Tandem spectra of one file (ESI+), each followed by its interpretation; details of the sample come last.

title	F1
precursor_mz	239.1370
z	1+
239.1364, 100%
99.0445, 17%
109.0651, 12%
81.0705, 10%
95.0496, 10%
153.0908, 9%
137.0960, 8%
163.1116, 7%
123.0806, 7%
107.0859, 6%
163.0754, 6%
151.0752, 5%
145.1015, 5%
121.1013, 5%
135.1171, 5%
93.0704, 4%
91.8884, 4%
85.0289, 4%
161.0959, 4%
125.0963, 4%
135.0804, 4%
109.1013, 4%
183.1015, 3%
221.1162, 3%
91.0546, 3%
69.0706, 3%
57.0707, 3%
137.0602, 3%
Fragments with one fitting formula: 137.0960 C9H13O+, 135.0804 C9H11O+, 125.0963 C8H13O+, 109.1013 C8H13+, 99.0445 C5H7O2+, 85.0289 C4H5O2+, 81.0705 C6H9+. Retention 2.7 min.

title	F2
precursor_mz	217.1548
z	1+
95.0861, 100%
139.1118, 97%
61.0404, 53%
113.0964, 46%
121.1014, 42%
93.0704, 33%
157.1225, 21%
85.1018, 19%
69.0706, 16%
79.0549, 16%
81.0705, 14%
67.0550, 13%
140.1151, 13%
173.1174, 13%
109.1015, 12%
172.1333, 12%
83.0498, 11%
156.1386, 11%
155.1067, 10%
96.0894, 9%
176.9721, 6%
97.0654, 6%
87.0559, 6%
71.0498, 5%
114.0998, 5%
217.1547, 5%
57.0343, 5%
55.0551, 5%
C10H21N2O3+; most likely C10H20N2O3 as [M+H]+. No structure assigned. This scan alone may not settle the call. Retention 2.7 min.
Peaks: m/z 55.0551 C4H7+; m/z 57.0343 C3H5O+; m/z 67.0550 C5H7+; m/z 69.0706 C5H9+; m/z 71.0498 C4H7O+; m/z 79.0549 C6H7+; m/z 81.0705 C6H9+; m/z 83.0498 C5H7O+; m/z 85.1018 C6H13+; m/z 87.0559 C3H7N2O+; m/z 93.0704 C7H9+; m/z 95.0861 C7H11+; m/z 97.0654 C6H9O+; m/z 109.1015 C8H13+; m/z 113.0964 C7H13O+; m/z 121.1014 C9H13+ (CH8N2O3 lost); m/z 139.1118 C9H15O+ (CH6N2O2 lost); m/z 155.1067 C9H15O2+ (CH6N2O lost); m/z 156.1386 C9H18NO+ (CH3NO2 lost); m/z 157.1225 C9H17O2+ (CH4N2O lost); m/z 172.1333 C9H18NO2+ (CH3NO lost); m/z 173.1174 C9H17O3+ (CH4N2 lost); m/z 217.1547 precursor

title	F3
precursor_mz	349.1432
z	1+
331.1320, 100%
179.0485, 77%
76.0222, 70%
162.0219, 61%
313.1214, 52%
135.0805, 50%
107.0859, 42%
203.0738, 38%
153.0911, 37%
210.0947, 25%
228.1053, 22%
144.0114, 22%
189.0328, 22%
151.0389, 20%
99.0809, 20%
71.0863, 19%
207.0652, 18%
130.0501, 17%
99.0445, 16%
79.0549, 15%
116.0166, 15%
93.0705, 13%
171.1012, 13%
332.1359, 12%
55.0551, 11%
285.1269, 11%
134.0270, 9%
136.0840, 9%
C14H25N2O6S+; most likely C14H24N2O6S as [M+H]+. No structure assigned. Retention 2.8 min.
Candidates for C14H24N2O6S [M+H]+, with the chance of each: CCCCCC(=O)C(CC(=O)O)SCC(N)C(=O)NCC(=O)O (in silico): 0.10; none of these: 0.90
Peaks: m/z 55.0551 C4H7+; m/z 71.0863 C5H11+; m/z 76.0222 C2H6NS+; m/z 79.0549 C6H7+; m/z 93.0705 C7H9+; m/z 99.0445 C5H7O2+; m/z 99.0809 C6H11O+; m/z 107.0859 C8H11+; m/z 116.0166 C4H6NOS+; m/z 130.0501 C5H8NO3+; m/z 134.0270 C4H8NO2S+; m/z 135.0805 C9H11O+; m/z 144.0114 C5H6NO2S+; m/z 151.0389 C8H7O3+; m/z 153.0911 C9H13O2+; m/z 162.0219 C5H8NO3S+; m/z 171.1012 C9H15O3+; m/z 179.0485 C5H11N2O3S+; m/z 189.0328 C6H9N2O3S+; m/z 203.0738 C9H15O3S+; m/z 207.0652 C11H11O4+; m/z 210.0947 C11H16NOS+; m/z 228.1053 C11H18NO2S+; m/z 285.1269 C13H21N2O3S+ (CH2O2 + H2O lost)

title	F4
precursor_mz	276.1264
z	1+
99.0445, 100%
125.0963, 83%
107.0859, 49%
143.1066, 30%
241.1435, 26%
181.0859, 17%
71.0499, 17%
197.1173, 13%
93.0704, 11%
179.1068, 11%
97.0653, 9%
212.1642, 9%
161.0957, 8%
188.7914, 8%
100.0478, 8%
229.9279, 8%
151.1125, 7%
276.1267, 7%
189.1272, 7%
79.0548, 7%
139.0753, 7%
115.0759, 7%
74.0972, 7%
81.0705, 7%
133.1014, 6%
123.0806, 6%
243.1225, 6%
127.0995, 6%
The ion is C12H22NO4S+. This scan alone may not settle the call. Retention 2.7 min.
Peaks: m/z 71.0499 C4H7O+; m/z 74.0972 C4H12N+; m/z 79.0548 C6H7+; m/z 81.0705 C6H9+; m/z 93.0704 C7H9+; m/z 97.0653 C6H9O+; m/z 99.0445 C5H7O2+; m/z 107.0859 C8H11+; m/z 115.0759 C6H11O2+; m/z 123.0806 C8H11O+; m/z 125.0963 C8H13O+; m/z 133.1014 C10H13+; m/z 139.0753 C8H11O2+; m/z 143.1066 C8H15O2+; m/z 151.1125 C10H15O+; m/z 161.0957 C11H13O+; m/z 179.1068 C11H15O2+ (CH7NO2S lost); m/z 181.0859 C10H13O3+ (C2H9NOS lost); m/z 197.1173 C11H17O3+ (CH5NOS lost); m/z 212.1642 C12H22NO2+ (O2S lost); m/z 276.1267 precursor

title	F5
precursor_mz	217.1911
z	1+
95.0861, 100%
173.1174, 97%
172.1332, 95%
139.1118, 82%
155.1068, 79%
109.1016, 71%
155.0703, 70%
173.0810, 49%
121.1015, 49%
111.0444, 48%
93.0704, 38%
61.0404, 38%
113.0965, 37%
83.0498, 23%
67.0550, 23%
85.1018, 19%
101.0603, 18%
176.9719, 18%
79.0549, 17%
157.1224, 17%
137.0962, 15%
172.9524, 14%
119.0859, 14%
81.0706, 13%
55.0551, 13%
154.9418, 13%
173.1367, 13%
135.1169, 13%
Best ion formula, uncertain: C11H25N2O2+. Another ion of the same compound would help confirm this. Retention 2.7 min.
Peaks: m/z 55.0551 C4H7+; m/z 67.0550 C5H7+; m/z 79.0549 C6H7+; m/z 81.0706 C6H9+; m/z 83.0498 C5H7O+; m/z 85.1018 C6H13+; m/z 93.0704 C7H9+; m/z 95.0861 C7H11+; m/z 101.0603 C5H9O2+; m/z 109.1016 C8H13+; m/z 111.0444 C6H7O2+; m/z 113.0965 C7H13O+; m/z 119.0859 C9H11+ (C2H14N2O2 lost); m/z 121.1015 C9H13+ (C2H12N2O2 lost); m/z 135.1169 C10H15+ (CH10N2O2 lost); m/z 139.1118 C9H15O+ (C2H10N2O lost); m/z 157.1224 C9H17O2+ (C2H8N2 lost); m/z 172.1332 C9H18NO2+ (C2H7N lost)

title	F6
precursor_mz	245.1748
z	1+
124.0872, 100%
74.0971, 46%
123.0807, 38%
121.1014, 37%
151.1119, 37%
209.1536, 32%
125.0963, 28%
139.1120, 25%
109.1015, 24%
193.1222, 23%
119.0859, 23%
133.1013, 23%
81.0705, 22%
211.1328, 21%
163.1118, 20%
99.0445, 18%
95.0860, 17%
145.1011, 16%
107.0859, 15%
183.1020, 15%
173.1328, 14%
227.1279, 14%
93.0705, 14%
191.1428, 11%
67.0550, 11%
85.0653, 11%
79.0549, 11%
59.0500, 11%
C13H25O4+; most likely C13H24O4 as [M+H]+. No structure assigned. Retention 2.7 min.
Peaks: m/z 59.0500 C3H7O+; m/z 67.0550 C5H7+; m/z 79.0549 C6H7+; m/z 81.0705 C6H9+; m/z 85.0653 C5H9O+; m/z 93.0705 C7H9+; m/z 95.0860 C7H11+; m/z 99.0445 C5H7O2+; m/z 107.0859 C8H11+; m/z 109.1015 C8H13+; m/z 119.0859 C9H11+; m/z 121.1014 C9H13+; m/z 123.0807 C8H11O+; m/z 125.0963 C8H13O+; m/z 133.1013 C10H13+; m/z 139.1120 C9H15O+; m/z 145.1011 C11H13+; m/z 151.1119 C10H15O+ (C3H10O3 lost); m/z 163.1118 C11H15O+ (C2H10O3 lost); m/z 173.1328 C13H17+ (H8O4 lost); m/z 183.1020 C10H15O3+ (C3H10O lost); m/z 191.1428 C13H19O+ (3 H2O lost); m/z 193.1222 C12H17O2+ (CH8O2 lost); m/z 209.1536 C13H21O2+ (2 H2O lost); m/z 211.1328 C12H19O3+ (CH6O lost)

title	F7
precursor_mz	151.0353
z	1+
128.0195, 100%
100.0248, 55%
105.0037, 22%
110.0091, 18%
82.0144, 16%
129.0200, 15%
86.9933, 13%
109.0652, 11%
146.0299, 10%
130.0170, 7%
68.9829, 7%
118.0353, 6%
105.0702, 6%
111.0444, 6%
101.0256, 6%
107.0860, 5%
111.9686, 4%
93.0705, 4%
Likely magnesium adduct ion: MgC5H7N2O2+. Retention 2.7 min.

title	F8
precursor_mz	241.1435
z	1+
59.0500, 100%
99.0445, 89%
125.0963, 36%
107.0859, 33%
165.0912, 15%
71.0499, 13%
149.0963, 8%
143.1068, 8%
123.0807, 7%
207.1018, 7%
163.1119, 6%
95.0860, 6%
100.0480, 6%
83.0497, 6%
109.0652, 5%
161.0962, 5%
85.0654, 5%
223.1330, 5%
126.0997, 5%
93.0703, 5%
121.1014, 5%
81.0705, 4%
C13H21O4+; most likely C13H20O4 as [M+H]+. No structure assigned. Retention 2.7 min.
Candidates for C13H20O4 [M+H]+, with the chance of each: 6,6-dimethylundecane-2,5,7,10-tetrone, CC(=O)CCC(=O)C(C)(C)C(=O)CCC(C)=O (in silico): 0.13; tridecane-2,5,9,12-tetrone, CC(=O)CCC(=O)CCCC(=O)CCC(C)=O: 0.08; CC12CCC3(OO1)C(C)(C)CCC(=O)C3(C)O2: 0.03; none of these: 0.76
Peaks: m/z 59.0500 C3H7O+; m/z 71.0499 C4H7O+; m/z 81.0705 C6H9+; m/z 83.0497 C5H7O+; m/z 85.0654 C5H9O+; m/z 93.0703 C7H9+; m/z 95.0860 C7H11+; m/z 99.0445 C5H7O2+; m/z 107.0859 C8H11+; m/z 109.0652 C7H9O+; m/z 121.1014 C9H13+; m/z 123.0807 C8H11O+; m/z 125.0963 C8H13O+; m/z 143.1068 C8H15O2+ (C5H6O2 lost); m/z 149.0963 C10H13O+ (C3H8O3 lost); m/z 161.0962 C11H13O+ (C2H8O3 lost); m/z 163.1119 C11H15O+ (C2H6O3 lost); m/z 165.0912 C10H13O2+ (C3H8O2 lost); m/z 207.1018 C12H15O3+ (CH6O lost); m/z 223.1330 C13H19O3+ (H2O lost)

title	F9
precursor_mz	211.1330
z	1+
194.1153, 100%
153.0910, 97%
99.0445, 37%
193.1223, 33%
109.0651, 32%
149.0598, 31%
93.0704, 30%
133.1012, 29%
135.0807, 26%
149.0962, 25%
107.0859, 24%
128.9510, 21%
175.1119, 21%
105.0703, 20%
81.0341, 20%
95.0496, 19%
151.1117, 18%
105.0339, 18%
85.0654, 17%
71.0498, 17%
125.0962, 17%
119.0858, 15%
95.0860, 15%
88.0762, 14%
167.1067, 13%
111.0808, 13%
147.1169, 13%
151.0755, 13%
C12H19O3+; most likely C12H18O3 as [M+H]+. No structure assigned. Retention 2.7 min.
Peaks: m/z 71.0498 C4H7O+; m/z 81.0341 C5H5O+; m/z 85.0654 C5H9O+; m/z 93.0704 C7H9+; m/z 95.0496 C6H7O+; m/z 95.0860 C7H11+; m/z 99.0445 C5H7O2+; m/z 105.0339 C7H5O+; m/z 105.0703 C8H9+; m/z 107.0859 C8H11+; m/z 109.0651 C7H9O+; m/z 111.0808 C7H11O+; m/z 119.0858 C9H11+ (C3H8O3 lost); m/z 125.0962 C8H13O+ (C4H6O2 lost); m/z 133.1012 C10H13+ (C2H6O3 lost); m/z 135.0807 C9H11O+ (C3H8O2 lost); m/z 147.1169 C11H15+ (CH2O2 + H2O lost); m/z 149.0598 C9H9O2+ (C3H10O lost); m/z 149.0962 C10H13O+ (C2H6O2 lost); m/z 151.0755 C9H11O2+ (C3H8O lost); m/z 151.1117 C10H15O+ (C2H4O2 lost); m/z 153.0910 C9H13O2+ (C3H6O lost); m/z 167.1067 C10H15O2+ (C2H4O lost); m/z 175.1119 C12H15O+ (2 H2O lost); m/z 193.1223 C12H17O2+ (H2O lost)

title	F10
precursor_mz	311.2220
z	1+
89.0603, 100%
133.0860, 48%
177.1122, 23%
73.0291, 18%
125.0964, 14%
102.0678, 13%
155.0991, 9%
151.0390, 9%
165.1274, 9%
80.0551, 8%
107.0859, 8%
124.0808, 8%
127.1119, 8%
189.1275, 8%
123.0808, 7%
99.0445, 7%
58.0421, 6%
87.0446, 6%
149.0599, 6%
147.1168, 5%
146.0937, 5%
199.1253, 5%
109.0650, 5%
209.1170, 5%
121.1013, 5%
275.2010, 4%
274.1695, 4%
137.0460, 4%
C18H31O4+; most likely C18H30O4 as [M+H]+. No structure assigned. Retention 2.8 min.
Peaks: m/z 73.0291 C3H5O2+; m/z 87.0446 C4H7O2+; m/z 99.0445 C5H7O2+; m/z 107.0859 C8H11+; m/z 109.0650 C7H9O+; m/z 121.1013 C9H13+; m/z 123.0808 C8H11O+; m/z 125.0964 C8H13O+; m/z 127.1119 C8H15O+; m/z 147.1168 C11H15+; m/z 149.0599 C9H9O2+; m/z 151.0390 C8H7O3+; m/z 165.1274 C11H17O+; m/z 209.1170 C12H17O3+; m/z 275.2010 C18H27O2+ (2 H2O lost)

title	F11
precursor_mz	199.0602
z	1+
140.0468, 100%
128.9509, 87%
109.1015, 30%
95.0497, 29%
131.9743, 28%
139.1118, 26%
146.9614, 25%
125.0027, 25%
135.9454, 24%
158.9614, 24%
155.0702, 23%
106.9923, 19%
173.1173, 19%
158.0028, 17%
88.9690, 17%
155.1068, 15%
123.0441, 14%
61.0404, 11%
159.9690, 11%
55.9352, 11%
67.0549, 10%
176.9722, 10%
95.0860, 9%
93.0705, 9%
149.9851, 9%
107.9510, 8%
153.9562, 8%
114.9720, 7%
Tentatively Syringic acid, COc1cc(C(=O)O)cc(OC)c1O or a related isomer (C9H10O5, [M+H]+). Some main peaks are unassigned, so the spectrum may be mixed. Retention 2.8 min.

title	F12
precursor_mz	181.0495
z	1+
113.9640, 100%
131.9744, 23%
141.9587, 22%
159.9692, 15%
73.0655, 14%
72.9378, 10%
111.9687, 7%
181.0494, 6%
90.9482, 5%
The ion is C9H9O4+. This scan alone may not settle the call. Some main peaks are unassigned, so the spectrum may be mixed. Retention 2.7 min.

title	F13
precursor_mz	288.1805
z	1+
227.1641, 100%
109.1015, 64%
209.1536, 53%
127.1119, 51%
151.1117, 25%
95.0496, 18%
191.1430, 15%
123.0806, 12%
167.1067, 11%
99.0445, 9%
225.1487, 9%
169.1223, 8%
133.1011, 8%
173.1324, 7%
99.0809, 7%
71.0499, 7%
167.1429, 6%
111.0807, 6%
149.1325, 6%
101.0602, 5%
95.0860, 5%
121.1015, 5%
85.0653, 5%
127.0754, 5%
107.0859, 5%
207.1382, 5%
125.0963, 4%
C14H26NO5+; most likely C14H22O5 as [M+NH4]+. No structure assigned. Retention 2.8 min.
Peaks: m/z 71.0499 C4H7O+; m/z 85.0653 C5H9O+; m/z 95.0496 C6H7O+; m/z 95.0860 C7H11+; m/z 99.0445 C5H7O2+; m/z 99.0809 C6H11O+; m/z 101.0602 C5H9O2+; m/z 107.0859 C8H11+; m/z 109.1015 C8H13+; m/z 111.0807 C7H11O+; m/z 121.1015 C9H13+; m/z 123.0806 C8H11O+; m/z 125.0963 C8H13O+; m/z 127.0754 C7H11O2+; m/z 127.1119 C8H15O+; m/z 133.1011 C10H13+; m/z 149.1325 C11H17+; m/z 151.1117 C10H15O+; m/z 167.1067 C10H15O2+; m/z 167.1429 C11H19O+; m/z 169.1223 C10H17O2+; m/z 173.1324 C13H17+; m/z 191.1430 C13H19O+ (CH7NO4 lost); m/z 207.1382 C13H19O2+ (CH7NO3 lost); m/z 209.1536 C13H21O2+ (CH5NO3 lost); m/z 225.1487 C13H21O3+ (CH5NO2 lost); m/z 227.1641 C13H23O3+ (CH3NO2 lost)

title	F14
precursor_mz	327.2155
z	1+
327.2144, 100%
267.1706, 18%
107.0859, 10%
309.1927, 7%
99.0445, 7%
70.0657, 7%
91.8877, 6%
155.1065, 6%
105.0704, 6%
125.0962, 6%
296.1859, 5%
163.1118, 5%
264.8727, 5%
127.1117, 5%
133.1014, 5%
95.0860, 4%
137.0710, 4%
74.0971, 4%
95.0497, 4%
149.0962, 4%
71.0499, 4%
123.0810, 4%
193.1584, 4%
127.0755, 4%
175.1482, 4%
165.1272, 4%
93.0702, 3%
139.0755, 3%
Fragments with one fitting formula: 163.1118 C11H15O+, 149.0962 C10H13O+, 137.0710 C7H9N2O+, 133.1014 C10H13+, 127.1117 C8H15O+, 127.0755 C7H11O2+, 125.0962 C8H13O+, 123.0810 C8H11O+, 107.0859 C8H11+, 105.0704 C8H9+, 99.0445 C5H7O2+, 95.0860 C7H11+, 95.0497 C6H7O+, 93.0702 C7H9+, 70.0657 C4H8N+. Retention 2.7 min.

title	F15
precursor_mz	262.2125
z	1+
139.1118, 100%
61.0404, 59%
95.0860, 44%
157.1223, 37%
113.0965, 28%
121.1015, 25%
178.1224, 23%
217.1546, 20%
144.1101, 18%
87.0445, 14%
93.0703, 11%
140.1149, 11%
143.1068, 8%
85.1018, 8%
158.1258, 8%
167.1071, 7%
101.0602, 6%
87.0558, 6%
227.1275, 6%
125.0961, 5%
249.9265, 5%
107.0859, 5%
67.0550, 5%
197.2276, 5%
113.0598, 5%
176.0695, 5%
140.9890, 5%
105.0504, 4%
Best ion formula, uncertain: C12H28N3O3+. Another ion of the same compound would help confirm this. Retention 2.8 min.
Peaks: m/z 67.0550 C5H7+; m/z 85.1018 C6H13+; m/z 87.0445 C4H7O2+; m/z 87.0558 C3H7N2O+; m/z 93.0703 C7H9+; m/z 95.0860 C7H11+; m/z 101.0602 C5H9O2+; m/z 107.0859 C8H11+; m/z 113.0598 C6H9O2+; m/z 113.0965 C7H13O+; m/z 121.1015 C9H13+; m/z 125.0961 C8H13O+; m/z 139.1118 C9H15O+; m/z 143.1068 C8H15O2+; m/z 157.1223 C9H17O2+; m/z 217.1546 C10H21N2O3+ (C2H7N lost)

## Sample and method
Source: Homo sapiens
Mass spectrometer: Q Exactive
Study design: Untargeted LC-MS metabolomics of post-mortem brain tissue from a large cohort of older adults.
Material: brain tissue
Study: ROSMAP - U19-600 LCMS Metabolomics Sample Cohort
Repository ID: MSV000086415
